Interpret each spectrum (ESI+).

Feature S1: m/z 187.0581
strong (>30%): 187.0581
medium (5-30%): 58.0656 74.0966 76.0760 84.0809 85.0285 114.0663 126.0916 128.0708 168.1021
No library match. No confident formula. By mass alone: 114.0663 C4H8N3O+. Retention time: 0.3 min.

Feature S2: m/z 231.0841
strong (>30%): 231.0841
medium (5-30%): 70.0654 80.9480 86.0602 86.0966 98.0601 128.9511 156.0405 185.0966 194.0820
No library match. No confident formula. By mass alone: 98.0601 C5H8NO+, 86.0602 C4H8NO+, 70.0654 C4H8N+. Commonly read as 70.0654 (proline immonium), though other structures fit. Retention time: 0.4 min.

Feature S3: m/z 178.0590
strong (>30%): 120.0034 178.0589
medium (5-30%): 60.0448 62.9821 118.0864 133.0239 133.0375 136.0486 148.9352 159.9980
Tentative composition C6H9N3NaO2+. This scan alone may not settle the call. Retention time: 0.2 min.

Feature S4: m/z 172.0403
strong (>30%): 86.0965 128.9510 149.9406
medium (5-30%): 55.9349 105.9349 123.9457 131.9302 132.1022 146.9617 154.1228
Composition C5H11NNaO2S+; not identified further. This ion alone may not settle the call. Much of the strong signal is not assigned to this ion. Retention time: 0.3 min.

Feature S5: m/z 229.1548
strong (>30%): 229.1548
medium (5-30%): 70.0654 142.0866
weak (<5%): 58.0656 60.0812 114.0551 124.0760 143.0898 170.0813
[M]+ of C11H21N2O3, probably Tmap, CC(C(=O)N1CCCC1C(=O)[O-])[N+](C)(C)C. Likely class: Carboxylic acids and derivatives. Retention time: 0.4 min.
Annotated peaks: 58.0656 C3H8N+; 60.0812 C3H10N+ protonated trimethylamine; 70.0654 C4H8N+ pyrrolinium (proline/pyrrolidine immonium); 114.0551 C5H8NO2+; 124.0760 C7H10NO+; 142.0866 C7H12NO2+; 170.0813 C8H12NO3+; 229.1548 C11H21N2O3+ (precursor)
Candidates for C11H20N2O3 [M]+, with the chance of each: Tmap, CC(C(=O)N1CCCC1C(=O)[O-])[N+](C)(C)C 0.71; not listed 0.29

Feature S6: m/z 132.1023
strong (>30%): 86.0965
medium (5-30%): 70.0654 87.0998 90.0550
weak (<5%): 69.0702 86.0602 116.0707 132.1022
[M+H]+ of C6H13NO2; a weak lead is Leucine, CC(C)CC(N)C(=O)O or something close to it. Likely class: Carboxylic acids and derivatives. Retention time: 0.3 min.
Annotated peaks: 69.0702 C5H9+; 70.0654 C4H8N+; 86.0965 C5H12N+; 90.0550 C3H8NO2+; 116.0707 C5H10NO2+; 132.1022 C6H14NO2+ (precursor)
Candidates for C6H13NO2 [M+H]+, with the chance of each: Leucine, CC(C)CC(N)C(=O)O 0.55; Isoleucine, CCC(C)C(N)C(=O)O 0.06; not listed 0.39

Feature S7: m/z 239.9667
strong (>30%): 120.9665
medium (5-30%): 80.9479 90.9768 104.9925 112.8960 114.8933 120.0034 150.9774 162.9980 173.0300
Reads as inorganic or metal-containing ion. Retention time: 0.2 min.

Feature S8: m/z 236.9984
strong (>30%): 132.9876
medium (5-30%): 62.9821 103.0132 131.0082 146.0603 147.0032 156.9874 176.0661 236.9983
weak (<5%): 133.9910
Reads as inorganic or metal-containing ion. This scan alone may not settle the call. Retention time: 0.4 min.

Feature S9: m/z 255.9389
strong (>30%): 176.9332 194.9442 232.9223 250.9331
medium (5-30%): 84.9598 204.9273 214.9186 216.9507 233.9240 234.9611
Reads as inorganic or metal-containing ion. Retention time: 0.2 min.

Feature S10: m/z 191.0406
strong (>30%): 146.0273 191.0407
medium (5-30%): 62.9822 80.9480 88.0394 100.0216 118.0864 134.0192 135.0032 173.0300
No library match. No confident formula. Neutral losses: H2O to 173.0300. Retention time: 0.3 min.

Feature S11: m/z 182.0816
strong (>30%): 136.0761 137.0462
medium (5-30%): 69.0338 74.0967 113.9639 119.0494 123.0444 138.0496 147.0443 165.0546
Composition C9H12NO3+; not identified further. Retention time: 0.3 min.

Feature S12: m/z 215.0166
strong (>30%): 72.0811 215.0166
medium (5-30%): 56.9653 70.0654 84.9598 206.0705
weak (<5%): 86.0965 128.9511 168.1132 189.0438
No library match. No confident formula. Retention time: 0.3 min.

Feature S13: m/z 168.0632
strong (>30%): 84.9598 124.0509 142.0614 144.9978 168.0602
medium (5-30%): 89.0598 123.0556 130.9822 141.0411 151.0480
Composition C6H11NNaO3+; not identified further. This ion alone may not settle the call. Retention time: 0.4 min.

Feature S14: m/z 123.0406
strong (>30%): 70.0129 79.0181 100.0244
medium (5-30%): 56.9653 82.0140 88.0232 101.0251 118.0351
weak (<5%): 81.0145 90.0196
Reads as magnesium adduct ion (MgC4H7N2O+). This scan alone may not settle the call. Retention time: 0.2 min.

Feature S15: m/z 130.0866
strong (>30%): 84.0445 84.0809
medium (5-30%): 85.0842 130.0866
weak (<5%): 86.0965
[M+H]+ of C6H11NO2; best candidate, uncertain: Pipecolic acid, O=C(O)C1CCCCN1. Retention time: 0.3 min.
Annotated peaks: 84.0445 C4H6NO+; 84.0809 C5H10N+; 86.0965 C5H12N+; 130.0866 C6H12NO2+ (precursor)
Candidates for C6H11NO2 [M+H]+, with the chance of each: Pipecolic acid, O=C(O)C1CCCCN1 0.70; not listed 0.30

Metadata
Organism: Homo sapiens
Mass spectrometer: Q Exactive
Study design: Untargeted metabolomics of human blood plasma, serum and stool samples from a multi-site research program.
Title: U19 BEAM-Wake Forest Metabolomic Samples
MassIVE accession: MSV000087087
